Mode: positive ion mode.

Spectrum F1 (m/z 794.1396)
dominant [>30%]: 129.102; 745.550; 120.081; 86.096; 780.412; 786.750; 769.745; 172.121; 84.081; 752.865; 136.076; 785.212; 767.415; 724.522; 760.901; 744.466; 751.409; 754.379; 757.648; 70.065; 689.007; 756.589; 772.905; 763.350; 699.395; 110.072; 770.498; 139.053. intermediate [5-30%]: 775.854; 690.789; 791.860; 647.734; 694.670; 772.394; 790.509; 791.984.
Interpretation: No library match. No formula scored well. The spectrum may be mixed. Observed at 8.0 min. Energy setting: 15.

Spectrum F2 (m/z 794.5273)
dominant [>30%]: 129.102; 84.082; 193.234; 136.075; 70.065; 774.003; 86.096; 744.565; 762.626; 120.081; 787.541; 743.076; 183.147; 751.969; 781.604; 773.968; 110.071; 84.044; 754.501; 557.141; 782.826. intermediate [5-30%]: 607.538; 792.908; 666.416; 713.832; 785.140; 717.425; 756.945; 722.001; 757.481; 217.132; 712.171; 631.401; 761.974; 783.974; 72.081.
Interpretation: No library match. No formula scored well. The spectrum may be mixed. Observed at 8.2 min. Energy setting: 15.

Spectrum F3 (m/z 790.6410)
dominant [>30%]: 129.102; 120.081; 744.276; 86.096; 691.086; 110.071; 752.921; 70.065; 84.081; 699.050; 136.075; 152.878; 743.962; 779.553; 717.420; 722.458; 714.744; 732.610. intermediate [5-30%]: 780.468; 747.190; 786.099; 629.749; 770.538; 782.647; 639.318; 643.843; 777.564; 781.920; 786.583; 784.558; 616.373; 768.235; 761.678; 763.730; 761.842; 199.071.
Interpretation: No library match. No formula scored well. The spectrum may be mixed. Observed at 8.2 min. Energy setting: 15.

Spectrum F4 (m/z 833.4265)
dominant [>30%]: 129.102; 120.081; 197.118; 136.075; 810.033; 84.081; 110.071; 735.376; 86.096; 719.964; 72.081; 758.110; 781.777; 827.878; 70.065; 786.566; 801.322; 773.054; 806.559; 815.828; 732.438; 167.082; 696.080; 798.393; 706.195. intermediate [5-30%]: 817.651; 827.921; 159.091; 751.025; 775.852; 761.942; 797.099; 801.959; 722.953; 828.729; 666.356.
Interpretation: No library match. No formula scored well. Losses from the precursor: H2O + NH3 to 798.393. The spectrum may be mixed. Observed at 8.2 min. Energy setting: 15.

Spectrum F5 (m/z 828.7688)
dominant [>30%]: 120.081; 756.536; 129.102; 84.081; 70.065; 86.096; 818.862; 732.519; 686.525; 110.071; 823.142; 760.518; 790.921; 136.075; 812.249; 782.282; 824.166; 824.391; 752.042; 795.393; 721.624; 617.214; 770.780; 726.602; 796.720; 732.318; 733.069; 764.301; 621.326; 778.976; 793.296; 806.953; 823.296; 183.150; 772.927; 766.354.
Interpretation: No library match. No formula scored well. The spectrum may be mixed. Observed at 8.3 min. Energy setting: 15.

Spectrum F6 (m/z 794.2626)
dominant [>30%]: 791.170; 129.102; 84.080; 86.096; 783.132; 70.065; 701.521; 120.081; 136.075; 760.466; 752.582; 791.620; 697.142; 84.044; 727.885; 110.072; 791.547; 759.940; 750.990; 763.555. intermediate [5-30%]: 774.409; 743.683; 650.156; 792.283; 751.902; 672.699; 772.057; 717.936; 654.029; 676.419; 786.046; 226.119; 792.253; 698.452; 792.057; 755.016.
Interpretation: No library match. No formula scored well. The spectrum may be mixed. Observed at 8.4 min. Energy setting: 15.

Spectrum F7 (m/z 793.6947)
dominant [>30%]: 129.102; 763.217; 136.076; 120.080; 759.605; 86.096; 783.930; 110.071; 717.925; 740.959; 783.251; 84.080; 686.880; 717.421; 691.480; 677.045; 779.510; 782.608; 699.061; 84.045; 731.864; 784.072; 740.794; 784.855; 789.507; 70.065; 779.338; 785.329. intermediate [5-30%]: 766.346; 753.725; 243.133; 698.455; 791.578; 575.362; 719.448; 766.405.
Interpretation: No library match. No formula scored well. The spectrum may be mixed. Observed at 8.4 min. Energy setting: 15.

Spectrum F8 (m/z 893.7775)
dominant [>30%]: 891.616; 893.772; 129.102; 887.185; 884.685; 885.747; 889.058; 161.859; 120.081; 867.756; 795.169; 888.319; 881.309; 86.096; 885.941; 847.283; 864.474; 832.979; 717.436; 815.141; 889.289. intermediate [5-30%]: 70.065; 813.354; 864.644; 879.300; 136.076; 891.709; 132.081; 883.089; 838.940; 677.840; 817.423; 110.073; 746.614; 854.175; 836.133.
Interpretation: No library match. No formula scored well. The spectrum may be mixed. Observed at 8.5 min. Energy setting: 15.

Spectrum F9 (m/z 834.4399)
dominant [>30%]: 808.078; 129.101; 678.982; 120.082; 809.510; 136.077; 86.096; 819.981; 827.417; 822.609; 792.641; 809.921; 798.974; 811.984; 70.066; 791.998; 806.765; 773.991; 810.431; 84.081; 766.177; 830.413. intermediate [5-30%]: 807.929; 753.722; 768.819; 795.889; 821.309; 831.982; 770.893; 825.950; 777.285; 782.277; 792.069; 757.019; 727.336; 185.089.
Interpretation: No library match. No formula scored well. The spectrum may be mixed. Observed at 8.5 min. Energy setting: 15.

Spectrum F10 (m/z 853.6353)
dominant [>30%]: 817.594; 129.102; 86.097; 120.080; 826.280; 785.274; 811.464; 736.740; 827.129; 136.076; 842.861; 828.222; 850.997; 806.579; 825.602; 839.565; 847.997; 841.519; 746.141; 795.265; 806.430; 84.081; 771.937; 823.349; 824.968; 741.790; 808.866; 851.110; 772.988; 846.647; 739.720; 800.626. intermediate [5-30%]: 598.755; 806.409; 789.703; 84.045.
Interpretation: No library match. No formula scored well. Losses from the precursor: C2H4 to 825.602. The spectrum may be mixed. Observed at 8.6 min. Energy setting: 15.

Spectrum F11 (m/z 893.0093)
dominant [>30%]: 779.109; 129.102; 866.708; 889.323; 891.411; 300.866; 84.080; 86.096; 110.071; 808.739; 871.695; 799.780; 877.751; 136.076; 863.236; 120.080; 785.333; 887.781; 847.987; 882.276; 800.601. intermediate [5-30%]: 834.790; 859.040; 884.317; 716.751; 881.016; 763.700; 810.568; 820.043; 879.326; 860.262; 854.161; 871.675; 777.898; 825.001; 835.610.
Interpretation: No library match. No formula scored well. Losses from the precursor: CH3NO to 847.987. The spectrum may be mixed. Observed at 8.6 min. Energy setting: 15.

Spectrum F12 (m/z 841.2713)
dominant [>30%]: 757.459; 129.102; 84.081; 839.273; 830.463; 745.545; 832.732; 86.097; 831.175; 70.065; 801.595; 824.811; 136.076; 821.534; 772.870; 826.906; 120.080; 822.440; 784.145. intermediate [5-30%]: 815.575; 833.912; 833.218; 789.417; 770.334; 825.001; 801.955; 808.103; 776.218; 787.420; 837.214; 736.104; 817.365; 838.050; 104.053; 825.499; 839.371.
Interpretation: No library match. No formula scored well. The spectrum may be mixed. Observed at 8.7 min. Energy setting: 15.

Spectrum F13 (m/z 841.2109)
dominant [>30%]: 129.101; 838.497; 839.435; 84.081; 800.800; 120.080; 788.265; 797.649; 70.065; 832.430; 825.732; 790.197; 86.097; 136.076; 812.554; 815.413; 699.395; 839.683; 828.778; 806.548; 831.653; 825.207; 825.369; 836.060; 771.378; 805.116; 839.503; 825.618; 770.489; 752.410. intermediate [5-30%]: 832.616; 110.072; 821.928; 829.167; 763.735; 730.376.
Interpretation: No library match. No formula scored well. The spectrum may be mixed. Observed at 8.7 min. Energy setting: 15.

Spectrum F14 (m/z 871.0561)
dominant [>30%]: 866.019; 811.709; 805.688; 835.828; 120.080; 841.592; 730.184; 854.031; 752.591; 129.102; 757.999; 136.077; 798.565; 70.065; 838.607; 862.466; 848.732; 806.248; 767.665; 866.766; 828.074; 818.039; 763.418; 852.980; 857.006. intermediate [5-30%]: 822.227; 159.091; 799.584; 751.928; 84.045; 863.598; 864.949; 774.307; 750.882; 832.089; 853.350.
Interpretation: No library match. No formula scored well. Losses from the precursor: NH3 to 854.031. The spectrum may be mixed. Observed at 8.8 min. Energy setting: 15.

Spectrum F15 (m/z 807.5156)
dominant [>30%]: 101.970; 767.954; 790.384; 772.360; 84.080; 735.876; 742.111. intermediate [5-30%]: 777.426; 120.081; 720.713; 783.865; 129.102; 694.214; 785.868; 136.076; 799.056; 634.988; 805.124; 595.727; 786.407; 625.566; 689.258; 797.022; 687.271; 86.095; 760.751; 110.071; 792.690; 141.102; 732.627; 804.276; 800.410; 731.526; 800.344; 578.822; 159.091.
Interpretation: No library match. No formula scored well. The spectrum may be mixed. Observed at 8.9 min. Energy setting: 15.

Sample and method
MS platform: Waters SYNAPT G2-S
